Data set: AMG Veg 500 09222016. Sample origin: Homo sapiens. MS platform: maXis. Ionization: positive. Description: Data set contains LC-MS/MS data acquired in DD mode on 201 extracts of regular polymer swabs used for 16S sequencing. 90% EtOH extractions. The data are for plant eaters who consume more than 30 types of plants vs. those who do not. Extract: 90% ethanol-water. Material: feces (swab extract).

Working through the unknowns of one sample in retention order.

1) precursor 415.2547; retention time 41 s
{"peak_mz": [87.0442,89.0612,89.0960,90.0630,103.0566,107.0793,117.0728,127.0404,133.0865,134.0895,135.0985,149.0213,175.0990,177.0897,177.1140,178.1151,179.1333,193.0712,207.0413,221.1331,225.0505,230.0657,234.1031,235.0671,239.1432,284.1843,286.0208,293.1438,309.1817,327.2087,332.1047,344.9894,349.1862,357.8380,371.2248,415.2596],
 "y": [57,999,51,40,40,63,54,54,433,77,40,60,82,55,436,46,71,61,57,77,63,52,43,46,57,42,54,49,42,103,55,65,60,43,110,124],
 "ann": ["C4H7O2+","C4H9O2+","C5H13O+","","","","","C6H7O3+","C6H13O3+","","","","","","C8H17O4+","","","C7H13O6+","","C17H17+","","","","","","","","","","","","","C16H29O8+ loss of C2H10O2","","","C18H39O10+ precursor"]}
Result: [M+H]+ of C18H38O10, probably Nonaethylene glycol, OCCOCCOCCOCCOCCOCCOCCOCCOCCO. (p = 0.82).
Ranked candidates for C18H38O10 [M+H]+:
Nonaethylene glycol, OCCOCCOCCOCCOCCOCCOCCOCCOCCO 0.82
OCCOCCOCCOCC(COCCO)COCCOCCOCCO 0.03
other 0.15

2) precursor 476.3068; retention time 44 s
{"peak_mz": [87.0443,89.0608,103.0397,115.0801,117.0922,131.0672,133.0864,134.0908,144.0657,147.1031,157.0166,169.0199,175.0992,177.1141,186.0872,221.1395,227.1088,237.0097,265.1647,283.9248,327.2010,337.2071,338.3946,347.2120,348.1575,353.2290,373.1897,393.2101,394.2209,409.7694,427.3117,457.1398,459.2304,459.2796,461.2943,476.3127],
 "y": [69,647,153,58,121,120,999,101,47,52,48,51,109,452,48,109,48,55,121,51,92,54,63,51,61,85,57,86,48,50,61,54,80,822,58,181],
 "ann": ["C4H7O2+","C4H9O2+","C4H7O3+","","C6H13O2+","","C6H13O3+","","","C7H15O3+","","","","C8H17O4+","","C10H21O5+","C15H15O2+","","","","","","","","","","","","","","","","","","","C20H46NO11+ precursor"]}
Result: [M+NH4]+ of C20H42O11, probably decaethylene glycol, OCCOCCOCCOCCOCCOCCOCCOCCOCCOCCO. Class: Organooxygen compounds. (p = 0.83).
Ranked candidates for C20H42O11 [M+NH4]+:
decaethylene glycol, OCCOCCOCCOCCOCCOCCOCCOCCOCCOCCO 0.83
other 0.17

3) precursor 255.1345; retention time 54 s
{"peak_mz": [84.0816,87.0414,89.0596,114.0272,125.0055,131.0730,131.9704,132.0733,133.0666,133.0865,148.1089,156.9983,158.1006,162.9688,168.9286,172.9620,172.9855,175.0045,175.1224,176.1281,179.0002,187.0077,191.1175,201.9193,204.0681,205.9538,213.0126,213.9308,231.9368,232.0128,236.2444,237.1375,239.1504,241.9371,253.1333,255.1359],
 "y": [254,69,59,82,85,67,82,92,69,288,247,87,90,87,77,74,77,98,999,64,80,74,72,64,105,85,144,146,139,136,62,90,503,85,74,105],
 "ann": ["C5H10N+","","C4H9O2+","","","","","","C9H9O+","C6H13O3+","","","","","","","","","","","","","","","","","","","","","","","","","",""]}
Result: Ion formula probably C12H19N2O4+. This spectrum alone may not be enough to confirm it. (p = 0.53)

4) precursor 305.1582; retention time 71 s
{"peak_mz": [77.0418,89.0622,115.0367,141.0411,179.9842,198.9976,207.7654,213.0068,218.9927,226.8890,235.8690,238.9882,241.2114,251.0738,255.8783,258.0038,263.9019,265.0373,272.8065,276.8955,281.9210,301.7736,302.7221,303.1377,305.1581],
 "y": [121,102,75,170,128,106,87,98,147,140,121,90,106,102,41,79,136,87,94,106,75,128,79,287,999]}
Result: Ion formula probably C12H26NaO7+. Another ion of the same compound would help confirm this. Some main peaks are unassigned, so the spectrum may be mixed.

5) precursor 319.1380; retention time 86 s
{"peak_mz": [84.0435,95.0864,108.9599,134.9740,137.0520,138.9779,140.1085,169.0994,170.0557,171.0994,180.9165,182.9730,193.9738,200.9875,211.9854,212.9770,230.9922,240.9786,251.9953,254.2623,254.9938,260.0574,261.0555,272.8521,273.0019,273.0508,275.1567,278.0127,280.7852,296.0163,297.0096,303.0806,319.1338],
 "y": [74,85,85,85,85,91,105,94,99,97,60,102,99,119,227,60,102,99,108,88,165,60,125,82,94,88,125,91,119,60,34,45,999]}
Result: By mass alone: 140.1085 C8H14NO+, 95.0864 C7H11+.

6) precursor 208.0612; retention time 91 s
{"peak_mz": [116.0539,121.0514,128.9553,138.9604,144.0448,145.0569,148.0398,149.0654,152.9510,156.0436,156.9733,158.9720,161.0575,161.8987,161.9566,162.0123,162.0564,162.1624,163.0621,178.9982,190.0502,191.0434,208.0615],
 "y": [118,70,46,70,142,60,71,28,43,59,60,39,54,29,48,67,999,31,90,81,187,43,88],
 "ann": ["","","","","C9H6NO+ loss of CH2O2 + H2O","","C8H6NO2+ loss of C2H4O2","","","","","","","","","","C9H8NO2+ loss of CH2O2","","","","C10H8NO3+ loss of H2O","","C10H10NO4+ precursor"]}
Result: Ion formula probably C10H10NO4+. This spectrum alone may not be enough to confirm it. (p = 0.73)

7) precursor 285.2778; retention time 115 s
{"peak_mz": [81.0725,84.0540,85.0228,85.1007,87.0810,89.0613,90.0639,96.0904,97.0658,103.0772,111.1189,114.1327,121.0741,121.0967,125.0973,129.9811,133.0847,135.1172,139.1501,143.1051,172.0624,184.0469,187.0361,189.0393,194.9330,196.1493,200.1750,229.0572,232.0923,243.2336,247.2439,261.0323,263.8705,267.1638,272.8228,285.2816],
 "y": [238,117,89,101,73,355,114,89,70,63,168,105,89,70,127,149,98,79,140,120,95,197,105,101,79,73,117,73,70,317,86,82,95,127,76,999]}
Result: Ion formula probably C18H37O2+. This scan alone may not settle the call.

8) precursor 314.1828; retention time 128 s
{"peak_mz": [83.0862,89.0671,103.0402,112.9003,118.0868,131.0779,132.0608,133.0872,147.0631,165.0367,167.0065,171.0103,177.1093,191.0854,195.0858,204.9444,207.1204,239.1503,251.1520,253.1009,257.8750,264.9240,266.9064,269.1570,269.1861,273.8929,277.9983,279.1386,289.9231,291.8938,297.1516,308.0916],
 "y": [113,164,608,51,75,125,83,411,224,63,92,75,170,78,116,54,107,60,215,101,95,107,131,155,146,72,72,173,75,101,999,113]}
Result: By mass alone: 133.0872 C6H13O3+, 118.0868 C5H12NO2+, 103.0402 C4H7O3+, 83.0862 C6H11+.

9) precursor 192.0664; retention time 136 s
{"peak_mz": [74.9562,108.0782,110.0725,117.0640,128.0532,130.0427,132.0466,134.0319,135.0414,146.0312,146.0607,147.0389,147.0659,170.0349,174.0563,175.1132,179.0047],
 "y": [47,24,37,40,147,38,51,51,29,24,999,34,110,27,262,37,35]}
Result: Tentative formulas, best first: C10H10NO3+ (40% of fragment height). Top candidate: [M+H]+ of C10H9NO3. Assuming C10H10NO3+: fragments: 174.0563 C10H8NO2+, 146.0607 C9H8NO+. Losses from the precursor: H2O to 174.0563.

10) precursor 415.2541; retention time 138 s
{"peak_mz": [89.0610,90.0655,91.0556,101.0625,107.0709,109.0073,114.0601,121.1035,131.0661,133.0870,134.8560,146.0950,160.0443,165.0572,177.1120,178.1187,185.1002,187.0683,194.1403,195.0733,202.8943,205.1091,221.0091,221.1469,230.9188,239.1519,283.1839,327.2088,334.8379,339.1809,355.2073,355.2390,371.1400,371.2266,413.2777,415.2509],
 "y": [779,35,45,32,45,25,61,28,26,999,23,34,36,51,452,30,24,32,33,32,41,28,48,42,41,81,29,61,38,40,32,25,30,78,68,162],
 "ann": ["C4H9O2+","","C7H7+","","C4H11O3+","","","","","C6H13O3+","","","","","","","","","","","","","","","","C10H23O6+","","","","","","","","","",""]}
Result: [M+H]+ of C18H38O10, probably Nonaethylene glycol, OCCOCCOCCOCCOCCOCCOCCOCCOCCO. Class: Organooxygen compounds. This scan alone may not settle the call. (p = 0.90).
Ranked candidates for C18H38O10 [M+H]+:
Nonaethylene glycol, OCCOCCOCCOCCOCCOCCOCCOCCOCCO 0.90
other 0.10

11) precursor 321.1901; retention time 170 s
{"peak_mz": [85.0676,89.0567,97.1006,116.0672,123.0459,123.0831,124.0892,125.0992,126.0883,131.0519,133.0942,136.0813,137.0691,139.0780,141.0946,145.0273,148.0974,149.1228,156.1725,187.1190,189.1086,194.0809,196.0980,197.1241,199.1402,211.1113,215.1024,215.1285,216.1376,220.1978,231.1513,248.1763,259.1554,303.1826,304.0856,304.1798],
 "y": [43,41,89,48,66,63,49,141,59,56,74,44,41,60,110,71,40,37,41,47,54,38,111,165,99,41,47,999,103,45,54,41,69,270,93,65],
 "ann": ["","","","","C7H7O2+","","","","","","","","","","","","","","","","","","","","","","","C11H19O4+","","","","","C13H23O5+ loss of C2H6O2","C15H27O6+ loss of H2O","",""]}
Result: C15H29O7+; most likely C15H28O7 as [M+H]+. No structure assigned. This scan alone may not settle the call. (p = 0.70).
Ranked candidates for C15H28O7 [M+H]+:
O=C(O)CCCCCCCC(=O)OCCOCCOCCO (in silico) 0.08
O=C(CCCCCCCC(=O)OCCOCCO)OCCO (in silico) 0.05
other 0.87

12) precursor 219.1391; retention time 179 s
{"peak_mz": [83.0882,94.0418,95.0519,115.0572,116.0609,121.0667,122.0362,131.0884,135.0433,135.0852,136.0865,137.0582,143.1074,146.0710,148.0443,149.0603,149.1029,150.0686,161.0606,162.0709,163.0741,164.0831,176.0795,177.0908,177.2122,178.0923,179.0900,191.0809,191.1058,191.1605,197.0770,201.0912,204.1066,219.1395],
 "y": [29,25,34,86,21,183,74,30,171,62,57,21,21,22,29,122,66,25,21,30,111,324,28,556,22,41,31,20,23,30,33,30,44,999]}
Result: Ion formula probably C14H19O2+. This spectrum alone may not be enough to confirm it.

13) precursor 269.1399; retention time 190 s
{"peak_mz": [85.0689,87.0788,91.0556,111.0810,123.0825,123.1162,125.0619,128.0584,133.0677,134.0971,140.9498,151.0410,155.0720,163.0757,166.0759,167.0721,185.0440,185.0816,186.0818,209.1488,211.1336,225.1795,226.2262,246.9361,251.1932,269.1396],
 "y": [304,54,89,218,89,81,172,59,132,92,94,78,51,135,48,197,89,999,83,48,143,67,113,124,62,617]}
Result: By mass alone: 155.0720 C8H11O3+, 134.0971 C9H12N+, 91.0556 C7H7+.

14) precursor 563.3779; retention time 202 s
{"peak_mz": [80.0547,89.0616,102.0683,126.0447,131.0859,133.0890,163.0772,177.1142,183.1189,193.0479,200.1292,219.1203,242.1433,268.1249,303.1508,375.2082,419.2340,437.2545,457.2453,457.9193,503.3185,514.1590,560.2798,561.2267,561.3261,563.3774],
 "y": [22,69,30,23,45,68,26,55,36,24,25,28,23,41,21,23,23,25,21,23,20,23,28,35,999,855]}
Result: Ion formula probably C27H56NaO10+. Another ion of the same compound would help confirm this.

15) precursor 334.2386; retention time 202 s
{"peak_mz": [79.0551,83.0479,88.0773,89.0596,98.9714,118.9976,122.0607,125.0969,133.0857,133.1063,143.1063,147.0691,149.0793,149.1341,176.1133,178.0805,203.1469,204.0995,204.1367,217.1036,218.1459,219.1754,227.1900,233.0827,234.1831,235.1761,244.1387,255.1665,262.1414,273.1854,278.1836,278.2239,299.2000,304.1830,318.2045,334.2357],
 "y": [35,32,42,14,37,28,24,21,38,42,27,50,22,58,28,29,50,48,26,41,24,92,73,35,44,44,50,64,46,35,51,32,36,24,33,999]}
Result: By mass alone: 149.1341 C11H17+, 89.0596 C4H9O2+, 79.0551 C6H7+.

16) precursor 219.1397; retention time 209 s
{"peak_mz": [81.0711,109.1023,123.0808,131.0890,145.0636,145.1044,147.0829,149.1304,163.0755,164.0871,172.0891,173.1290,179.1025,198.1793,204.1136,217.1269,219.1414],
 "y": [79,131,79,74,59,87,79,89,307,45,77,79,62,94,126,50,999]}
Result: By mass alone: 109.1023 C8H13+, 81.0711 C6H9+.
